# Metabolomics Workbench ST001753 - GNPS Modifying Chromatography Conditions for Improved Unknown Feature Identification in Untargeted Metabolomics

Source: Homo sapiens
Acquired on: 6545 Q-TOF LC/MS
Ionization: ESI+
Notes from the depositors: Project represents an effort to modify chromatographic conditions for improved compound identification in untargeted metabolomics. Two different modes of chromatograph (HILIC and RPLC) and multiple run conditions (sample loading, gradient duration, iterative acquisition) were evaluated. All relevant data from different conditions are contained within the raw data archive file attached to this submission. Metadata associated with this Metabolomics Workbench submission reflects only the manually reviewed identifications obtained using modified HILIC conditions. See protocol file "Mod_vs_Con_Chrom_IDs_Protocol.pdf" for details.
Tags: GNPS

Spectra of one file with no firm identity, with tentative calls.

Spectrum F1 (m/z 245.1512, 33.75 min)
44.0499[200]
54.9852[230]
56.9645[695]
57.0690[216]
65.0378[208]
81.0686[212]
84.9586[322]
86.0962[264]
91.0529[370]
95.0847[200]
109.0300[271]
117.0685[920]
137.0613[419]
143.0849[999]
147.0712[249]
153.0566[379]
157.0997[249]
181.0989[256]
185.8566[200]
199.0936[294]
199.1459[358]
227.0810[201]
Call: Precursor loses CH2O2 to 199.1459. Low-mass fragments fit 143.0849 C11H11+, 86.0962 C5H12N+, 57.0690 C4H9+, 44.0499 C2H6N+. No confident formula. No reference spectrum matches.

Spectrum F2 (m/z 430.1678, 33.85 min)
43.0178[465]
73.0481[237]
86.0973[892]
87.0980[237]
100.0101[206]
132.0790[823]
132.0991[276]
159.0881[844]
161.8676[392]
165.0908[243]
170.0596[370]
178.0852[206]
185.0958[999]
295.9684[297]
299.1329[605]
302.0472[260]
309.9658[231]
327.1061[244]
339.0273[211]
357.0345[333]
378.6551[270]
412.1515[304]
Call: Low-mass fragments fit 86.0973 C5H12N+, 43.0178 C2H3O+. Ranked ion formulas (unconfirmed): C23H28NO5S+ (score 0.26, explains 58%); C17H29NNaO10+ (score 0.09, explains 58%). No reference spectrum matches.

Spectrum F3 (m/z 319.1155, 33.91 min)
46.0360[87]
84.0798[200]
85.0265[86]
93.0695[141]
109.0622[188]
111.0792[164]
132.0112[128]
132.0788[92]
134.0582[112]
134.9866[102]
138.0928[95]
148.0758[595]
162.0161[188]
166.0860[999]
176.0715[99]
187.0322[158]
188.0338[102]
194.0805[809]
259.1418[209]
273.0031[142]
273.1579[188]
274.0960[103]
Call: Low-mass fragments fit 93.0695 C7H9+, 84.0798 C5H10N+. No confident formula. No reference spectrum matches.

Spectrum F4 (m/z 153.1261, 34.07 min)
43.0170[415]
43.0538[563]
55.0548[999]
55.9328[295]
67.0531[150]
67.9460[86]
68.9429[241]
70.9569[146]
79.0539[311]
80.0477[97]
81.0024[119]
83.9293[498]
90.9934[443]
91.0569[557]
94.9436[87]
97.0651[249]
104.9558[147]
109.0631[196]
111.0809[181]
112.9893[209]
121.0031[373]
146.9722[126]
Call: Low-mass fragments fit 111.0809 C7H11O+, 79.0539 C6H7+, 55.0548 C4H7+, 43.0538 C3H7+, 43.0170 C2H3O+. No confident formula. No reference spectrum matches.

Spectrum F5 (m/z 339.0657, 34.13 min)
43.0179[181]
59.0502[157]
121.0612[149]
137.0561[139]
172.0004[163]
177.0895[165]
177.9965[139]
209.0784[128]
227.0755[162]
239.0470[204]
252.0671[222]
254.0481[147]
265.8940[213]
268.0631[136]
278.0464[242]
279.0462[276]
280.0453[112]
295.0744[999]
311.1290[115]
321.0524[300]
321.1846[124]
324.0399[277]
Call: Precursor loses CO2 to 295.0744. Low-mass fragments fit 59.0502 C3H7O+, 43.0179 C2H3O+. No confident formula. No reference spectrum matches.

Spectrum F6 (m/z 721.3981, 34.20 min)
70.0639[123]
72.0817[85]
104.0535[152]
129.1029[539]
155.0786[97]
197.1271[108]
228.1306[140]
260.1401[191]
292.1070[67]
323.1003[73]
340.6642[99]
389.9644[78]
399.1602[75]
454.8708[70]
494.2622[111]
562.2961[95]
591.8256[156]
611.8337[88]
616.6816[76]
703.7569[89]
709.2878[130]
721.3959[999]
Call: Low-mass fragments fit 129.1029 C6H13N2O+, 72.0817 C4H10N+, 70.0639 C4H8N+. No confident formula. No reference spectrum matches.

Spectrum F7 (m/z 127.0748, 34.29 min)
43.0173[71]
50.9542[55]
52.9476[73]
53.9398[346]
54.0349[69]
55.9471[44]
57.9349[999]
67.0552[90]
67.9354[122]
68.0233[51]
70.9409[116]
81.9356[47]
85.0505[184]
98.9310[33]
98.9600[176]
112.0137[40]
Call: Low-mass fragments fit 68.0233 C2H2N3+, 67.0552 C5H7+, 54.0349 C3H4N+, 43.0173 C2H3O+. No confident formula. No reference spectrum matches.

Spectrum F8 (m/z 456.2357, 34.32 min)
86.0957[183] (C5H12N+)
104.1069[999] (C5H14NO+)
124.0442[109]
138.0280[146]
140.0685[98]
143.0902[194]
169.0941[180]
184.0726[594] (C5H15NO4P+)
198.0509[101] (C5H13NO5P+)
199.0717[143] (C6H16O5P+)
227.0694[157]
240.0947[112]
245.0801[258] (C14H13O4+)
263.0879[140] (C7H20O8P+ (C12H19NO lost))
284.1189[155]
287.0865[142] (C9H20O8P+ (C10H19NO lost))
289.0738[127]
326.1594[103] (C16H24NO6+ (C3H15O3P lost))
348.1876[129]
421.2161[120]
438.2217[231] (C19H37NO8P+ (H2O lost))
456.2306[274] (C19H39NO9P+ (precursor))
Call: Ion formula probably C19H39NO9P+. (p = 0.64).
Ranked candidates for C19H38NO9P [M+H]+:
- CCOC(=O)CCCCCCCC(=O)OC(CO)COP(=O)([O-])OCC[N+](C)(C)C (in silico): 0.08
- CCCCCC(=O)OC(COC(=O)CCCCO)COP(=O)([O-])OCC[N+](C)(C)C (in silico): 0.03
- not listed: 0.89

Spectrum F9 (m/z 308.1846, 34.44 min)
45.0344[137] (C2H5O+)
57.0707[246] (C4H9+)
70.0657[134] (C4H8N+)
79.0545[153] (C6H7+)
91.0555[230]
106.0778[149] (C8H10+•)
112.9688[214]
120.0806[999] (C8H10N+ (C9H16O4 lost))
158.1152[145]
159.1135[143]
164.1048[171]
168.0892[268]
175.1452[164]
180.0997[138]
189.0533[228]
202.1550[286]
233.0049[277]
244.1037[140]
248.1654[850] (C15H22NO2+ (C2H4O2 lost))
248.9152[128]
262.1796[424] (C16H24NO2+ (CH2O2 lost))
291.1233[180]
Call: Ion formula probably C17H26NO4+. (p = 0.55).
Ranked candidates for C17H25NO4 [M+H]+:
- CC(C)CC(CC(=O)C(O)C(N)Cc1ccccc1)C(=O)O: 0.10
- not listed: 0.90

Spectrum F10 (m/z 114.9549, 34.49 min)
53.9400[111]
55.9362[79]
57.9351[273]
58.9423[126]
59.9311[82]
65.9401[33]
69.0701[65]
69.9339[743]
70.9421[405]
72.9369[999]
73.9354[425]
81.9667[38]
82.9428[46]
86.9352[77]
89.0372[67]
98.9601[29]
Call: Likely inorganic or metal-containing ion. (p = 0.80)

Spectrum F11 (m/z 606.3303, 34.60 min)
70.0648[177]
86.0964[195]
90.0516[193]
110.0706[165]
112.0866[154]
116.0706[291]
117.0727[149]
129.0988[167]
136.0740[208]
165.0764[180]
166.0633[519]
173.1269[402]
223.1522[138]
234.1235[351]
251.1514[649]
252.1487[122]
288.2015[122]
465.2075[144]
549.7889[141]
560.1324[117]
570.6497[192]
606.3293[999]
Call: Low-mass fragments fit 116.0706 C5H10NO2+, 110.0706 C5H8N3+, 86.0964 C5H12N+, 70.0648 C4H8N+. No confident formula. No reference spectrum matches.

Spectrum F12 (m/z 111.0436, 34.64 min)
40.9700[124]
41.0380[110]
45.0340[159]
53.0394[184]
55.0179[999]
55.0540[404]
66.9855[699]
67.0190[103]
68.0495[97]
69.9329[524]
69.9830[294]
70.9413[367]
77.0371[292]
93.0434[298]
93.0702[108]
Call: Ion formula probably C6H7O2+.

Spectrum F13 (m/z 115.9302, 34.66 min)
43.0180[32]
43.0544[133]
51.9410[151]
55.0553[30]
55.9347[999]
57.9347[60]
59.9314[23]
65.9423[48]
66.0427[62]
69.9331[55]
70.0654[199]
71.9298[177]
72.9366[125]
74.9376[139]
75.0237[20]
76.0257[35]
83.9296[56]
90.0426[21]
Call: Likely inorganic or metal-containing ion. (p = 0.80)

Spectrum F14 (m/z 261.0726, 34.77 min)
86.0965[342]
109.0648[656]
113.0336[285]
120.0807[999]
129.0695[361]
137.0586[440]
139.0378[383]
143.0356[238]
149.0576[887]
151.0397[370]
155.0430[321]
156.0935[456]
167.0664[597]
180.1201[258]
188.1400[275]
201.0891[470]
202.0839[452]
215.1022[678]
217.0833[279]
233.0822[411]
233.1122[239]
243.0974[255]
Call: Precursor loses CO2 to 217.0833. Low-mass fragments fit 129.0695 C10H9+, 113.0336 C4H5N2O2+. No confident formula. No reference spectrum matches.

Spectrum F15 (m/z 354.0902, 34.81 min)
60.0807[80] (C3H10N+)
69.0699[78] (C5H9+)
72.0818[160] (C4H10N+)
86.0983[101]
97.9920[140] (C3H2N2S+•)
100.1110[142]
112.0769[152]
119.0597[553] (C7H7N2+ from *c1nc2ccccc2[nH]1)
120.0639[109]
120.0790[115]
133.0996[326]
143.0479[91]
161.0598[116]
189.0542[405]
192.1030[102]
236.0353[999]
264.9965[87]
274.1414[933]
317.8582[103]
321.1094[313] (C16H14F3N3O+•)
322.1075[85]
354.0868[770] (C16H15F3N3OS+ (precursor))
Call: Likely Cc1c(OCC(F)(F)F)ccnc1CSc1nc2ccccc2[nH]1 (C16H14F3N3OS, [M+H]+). Class: Benzimidazoles. (p = 0.83).
Ranked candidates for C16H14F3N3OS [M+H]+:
- Cc1c(OCC(F)(F)F)ccnc1CSc1nc2ccccc2[nH]1: 0.83
- not listed: 0.17
